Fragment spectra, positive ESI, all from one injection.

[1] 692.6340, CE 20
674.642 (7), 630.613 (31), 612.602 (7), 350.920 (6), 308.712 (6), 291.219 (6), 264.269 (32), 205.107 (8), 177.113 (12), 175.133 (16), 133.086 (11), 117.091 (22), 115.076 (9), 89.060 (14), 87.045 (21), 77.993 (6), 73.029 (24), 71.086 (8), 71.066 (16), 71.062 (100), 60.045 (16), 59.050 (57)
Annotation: Ion formula probably C47H82NO2+. The call may need more than this one scan. Estimated probability 0.63. RT 10.2 min.
Annotated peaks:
  59.050 = C3H7O+
  71.086 = C5H11+
  73.029 = C3H5O2+
  87.045 = C4H7O2+
  115.076 = C6H11O2+
  117.091 = C6H13O2+
  264.269 = C18H34N+
  612.602 = C42H78NO+ (loss of C5H4O)

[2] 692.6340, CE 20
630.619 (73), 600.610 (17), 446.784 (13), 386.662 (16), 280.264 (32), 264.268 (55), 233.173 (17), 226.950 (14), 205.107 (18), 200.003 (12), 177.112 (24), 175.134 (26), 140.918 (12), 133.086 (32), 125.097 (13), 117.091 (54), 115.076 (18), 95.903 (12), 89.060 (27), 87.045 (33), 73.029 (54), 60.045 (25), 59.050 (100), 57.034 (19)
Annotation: Ion formula probably C47H82NO2+. Estimated probability 0.56. RT 10.2 min.
Annotated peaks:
  57.034 = C3H5O+
  59.050 = C3H7O+
  73.029 = C3H5O2+
  87.045 = C4H7O2+
  115.076 = C6H11O2+
  117.091 = C6H13O2+
  125.097 = C8H13O+
  264.268 = C18H34N+
  280.264 = C18H34NO+
  600.610 = C41H78NO+ (loss of C6H4O)

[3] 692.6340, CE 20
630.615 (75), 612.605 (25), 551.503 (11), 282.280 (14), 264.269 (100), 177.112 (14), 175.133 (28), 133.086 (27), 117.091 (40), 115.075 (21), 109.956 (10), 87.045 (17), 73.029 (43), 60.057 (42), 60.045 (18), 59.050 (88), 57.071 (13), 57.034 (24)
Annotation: Ion formula probably C47H82NO2+. This scan alone may not settle the call. Estimated probability 0.68. RT 10.3 min.
Annotated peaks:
  57.034 = C3H5O+
  57.071 = C4H9+
  59.050 = C3H7O+
  73.029 = C3H5O2+
  87.045 = C4H7O2+
  115.075 = C6H11O2+
  117.091 = C6H13O2+
  264.269 = C18H34N+
  282.280 = C18H36NO+
  612.605 = C42H78NO+ (loss of C5H4O)

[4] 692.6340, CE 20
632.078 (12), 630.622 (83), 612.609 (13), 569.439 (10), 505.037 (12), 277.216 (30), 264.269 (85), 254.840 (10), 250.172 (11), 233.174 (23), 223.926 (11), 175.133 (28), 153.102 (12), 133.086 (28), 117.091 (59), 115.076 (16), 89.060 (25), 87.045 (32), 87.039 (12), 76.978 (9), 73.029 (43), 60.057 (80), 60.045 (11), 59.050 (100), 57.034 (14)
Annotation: Ion formula probably C47H82NO2+. This scan alone may not settle the call. Estimated probability 0.69. RT 10.3 min.
Annotated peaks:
  57.034 = C3H5O+
  59.050 = C3H7O+
  73.029 = C3H5O2+
  87.045 = C4H7O2+
  115.076 = C6H11O2+
  117.091 = C6H13O2+
  264.269 = C18H34N+
  277.216 = C18H29O2+
  612.609 = C42H78NO+ (loss of C5H4O)

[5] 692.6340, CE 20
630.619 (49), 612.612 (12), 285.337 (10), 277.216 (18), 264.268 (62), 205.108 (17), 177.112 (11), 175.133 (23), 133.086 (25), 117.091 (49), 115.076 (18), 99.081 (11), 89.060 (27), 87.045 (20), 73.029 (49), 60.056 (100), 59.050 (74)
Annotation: Ion formula probably C47H82NO2+. This scan alone may not settle the call. Estimated probability 0.65. RT 10.4 min.
Annotated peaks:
  59.050 = C3H7O+
  73.029 = C3H5O2+
  87.045 = C4H7O2+
  99.081 = C6H11O+
  115.076 = C6H11O2+
  117.091 = C6H13O2+
  264.268 = C18H34N+
  277.216 = C18H29O2+
  612.612 = C42H78NO+ (loss of C5H4O)

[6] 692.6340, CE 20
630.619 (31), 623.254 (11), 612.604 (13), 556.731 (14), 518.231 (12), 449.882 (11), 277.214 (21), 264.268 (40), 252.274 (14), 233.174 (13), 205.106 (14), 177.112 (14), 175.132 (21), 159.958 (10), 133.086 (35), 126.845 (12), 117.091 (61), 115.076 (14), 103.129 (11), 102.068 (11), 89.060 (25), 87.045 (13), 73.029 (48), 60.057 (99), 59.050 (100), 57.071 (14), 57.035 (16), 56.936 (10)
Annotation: Ion formula probably C47H82NO2+. This scan alone may not settle the call. Estimated probability 0.68. RT 10.4 min.
Annotated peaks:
  57.035 = C3H5O+
  57.071 = C4H9+
  59.050 = C3H7O+
  73.029 = C3H5O2+
  87.045 = C4H7O2+
  115.076 = C6H11O2+
  117.091 = C6H13O2+
  264.268 = C18H34N+
  277.214 = C18H29O2+
  612.604 = C42H78NO+ (loss of C5H4O)

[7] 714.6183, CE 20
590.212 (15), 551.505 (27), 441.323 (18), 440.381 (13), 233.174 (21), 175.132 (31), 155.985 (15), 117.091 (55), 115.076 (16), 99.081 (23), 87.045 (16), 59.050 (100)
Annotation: Ion formula probably C47H81NNaO2+. This ion alone may not settle the call. Estimated probability 0.58. RT 10.4 min.
Annotated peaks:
  59.050 = C3H7O+
  87.045 = C4H7O2+
  99.081 = C6H11O+
  115.076 = C6H11O2+
  117.091 = C6H13O2+

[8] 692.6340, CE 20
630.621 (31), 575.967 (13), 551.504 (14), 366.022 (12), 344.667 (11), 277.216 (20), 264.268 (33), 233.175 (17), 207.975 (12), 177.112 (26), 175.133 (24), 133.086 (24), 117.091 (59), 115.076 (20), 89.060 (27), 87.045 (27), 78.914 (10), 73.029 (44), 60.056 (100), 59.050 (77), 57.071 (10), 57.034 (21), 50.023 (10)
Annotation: Ion formula probably C47H82NO2+. This scan alone may not settle the call. Estimated probability 0.68. RT 10.4 min.
Annotated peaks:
  57.034 = C3H5O+
  57.071 = C4H9+
  59.050 = C3H7O+
  73.029 = C3H5O2+
  87.045 = C4H7O2+
  115.076 = C6H11O2+
  117.091 = C6H13O2+
  264.268 = C18H34N+
  277.216 = C18H29O2+

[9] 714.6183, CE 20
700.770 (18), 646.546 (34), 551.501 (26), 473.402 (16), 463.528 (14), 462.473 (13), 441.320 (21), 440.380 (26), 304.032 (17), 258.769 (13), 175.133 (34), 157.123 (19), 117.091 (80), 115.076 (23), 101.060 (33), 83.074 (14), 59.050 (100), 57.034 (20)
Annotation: Ion formula probably C47H81NNaO2+. This ion alone may not settle the call. Estimated probability 0.55. RT 10.4 min.
Annotated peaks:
  57.034 = C3H5O+
  59.050 = C3H7O+
  101.060 = C5H9O2+
  115.076 = C6H11O2+
  117.091 = C6H13O2+
  157.123 = C9H17O2+

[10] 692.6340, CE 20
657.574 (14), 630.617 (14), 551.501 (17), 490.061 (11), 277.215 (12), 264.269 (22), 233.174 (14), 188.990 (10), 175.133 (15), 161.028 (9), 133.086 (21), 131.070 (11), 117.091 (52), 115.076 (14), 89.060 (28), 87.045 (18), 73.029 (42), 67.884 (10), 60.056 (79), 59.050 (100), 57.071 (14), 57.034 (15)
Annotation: Ion formula probably C47H82NO2+. This scan alone may not settle the call. Estimated probability 0.68. RT 10.5 min.
Annotated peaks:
  57.034 = C3H5O+
  57.071 = C4H9+
  59.050 = C3H7O+
  73.029 = C3H5O2+
  87.045 = C4H7O2+
  115.076 = C6H11O2+
  117.091 = C6H13O2+
  264.269 = C18H34N+
  277.215 = C18H29O2+

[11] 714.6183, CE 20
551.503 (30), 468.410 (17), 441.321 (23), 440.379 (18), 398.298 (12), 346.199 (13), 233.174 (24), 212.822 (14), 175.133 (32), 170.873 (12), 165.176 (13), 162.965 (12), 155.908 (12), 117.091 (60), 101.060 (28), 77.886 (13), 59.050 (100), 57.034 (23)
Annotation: Ion formula probably C47H81NNaO2+. This ion alone may not settle the call. Estimated probability 0.66. RT 10.5 min.
Annotated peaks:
  57.034 = C3H5O+
  59.050 = C3H7O+
  101.060 = C5H9O2+
  117.091 = C6H13O2+

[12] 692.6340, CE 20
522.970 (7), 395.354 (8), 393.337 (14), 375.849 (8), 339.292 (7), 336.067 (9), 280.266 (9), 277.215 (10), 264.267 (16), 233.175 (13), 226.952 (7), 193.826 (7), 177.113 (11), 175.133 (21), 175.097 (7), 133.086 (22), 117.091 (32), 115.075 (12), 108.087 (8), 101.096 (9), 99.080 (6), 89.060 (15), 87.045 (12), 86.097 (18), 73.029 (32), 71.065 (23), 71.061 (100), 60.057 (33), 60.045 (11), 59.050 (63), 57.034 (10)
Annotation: Ion formula probably C47H82NO2+. This scan alone may not settle the call. Estimated probability 0.69. RT 10.5 min.
Annotated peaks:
  57.034 = C3H5O+
  59.050 = C3H7O+
  73.029 = C3H5O2+
  87.045 = C4H7O2+
  99.080 = C6H11O+
  101.096 = C6H13O+
  115.075 = C6H11O2+
  117.091 = C6H13O2+
  264.267 = C18H34N+
  277.215 = C18H29O2+
  280.266 = C18H34NO+

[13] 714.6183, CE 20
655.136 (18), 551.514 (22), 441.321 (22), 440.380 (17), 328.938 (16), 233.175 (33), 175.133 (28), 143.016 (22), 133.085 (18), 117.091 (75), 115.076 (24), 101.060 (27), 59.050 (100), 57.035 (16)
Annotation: Ion formula probably C47H81NNaO2+. This ion alone may not settle the call. Estimated probability 0.63. RT 10.5 min.
Annotated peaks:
  57.035 = C3H5O+
  59.050 = C3H7O+
  101.060 = C5H9O2+
  115.076 = C6H11O2+
  117.091 = C6H13O2+

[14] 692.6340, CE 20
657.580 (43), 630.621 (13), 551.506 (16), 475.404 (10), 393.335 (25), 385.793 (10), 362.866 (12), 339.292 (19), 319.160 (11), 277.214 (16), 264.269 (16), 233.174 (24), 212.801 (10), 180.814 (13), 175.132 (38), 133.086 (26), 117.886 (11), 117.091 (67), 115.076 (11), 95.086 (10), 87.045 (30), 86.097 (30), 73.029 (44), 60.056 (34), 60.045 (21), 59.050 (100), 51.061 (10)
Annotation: Ion formula probably C47H82NO2+. This scan alone may not settle the call. Estimated probability 0.69. RT 10.5 min.
Annotated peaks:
  59.050 = C3H7O+
  73.029 = C3H5O2+
  87.045 = C4H7O2+
  95.086 = C7H11+
  115.076 = C6H11O2+
  117.091 = C6H13O2+
  264.269 = C18H34N+
  277.214 = C18H29O2+

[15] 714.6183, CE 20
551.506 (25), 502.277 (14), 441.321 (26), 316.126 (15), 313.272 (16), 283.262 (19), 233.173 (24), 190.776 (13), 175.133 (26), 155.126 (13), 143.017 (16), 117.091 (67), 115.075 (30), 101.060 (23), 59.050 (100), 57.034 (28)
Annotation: Ion formula probably C47H81NNaO2+. This ion alone may not settle the call. Estimated probability 0.57. RT 10.5 min.
Annotated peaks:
  57.034 = C3H5O+
  59.050 = C3H7O+
  101.060 = C5H9O2+
  115.075 = C6H11O2+
  117.091 = C6H13O2+
  283.262 = C18H35O2+

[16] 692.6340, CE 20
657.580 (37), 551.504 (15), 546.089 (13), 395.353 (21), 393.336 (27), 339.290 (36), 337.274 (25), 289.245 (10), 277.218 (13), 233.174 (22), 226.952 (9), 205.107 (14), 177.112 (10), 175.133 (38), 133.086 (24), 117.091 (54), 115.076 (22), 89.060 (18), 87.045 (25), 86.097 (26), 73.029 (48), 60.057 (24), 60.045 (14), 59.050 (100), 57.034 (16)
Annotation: Ion formula probably C47H82NO2+. This scan alone may not settle the call. Estimated probability 0.68. RT 10.6 min.
Annotated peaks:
  57.034 = C3H5O+
  59.050 = C3H7O+
  73.029 = C3H5O2+
  87.045 = C4H7O2+
  115.076 = C6H11O2+
  117.091 = C6H13O2+
  277.218 = C18H29O2+

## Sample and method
Organism: Homo sapiens
Acquired on: Thermo Q Exactive Plus Orbitrap
Study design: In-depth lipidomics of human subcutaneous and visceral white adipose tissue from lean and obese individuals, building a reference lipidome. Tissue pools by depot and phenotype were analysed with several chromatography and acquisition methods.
Clinical group: obese
Material: adipose tissue
Sample: depot location: Visceral
Title: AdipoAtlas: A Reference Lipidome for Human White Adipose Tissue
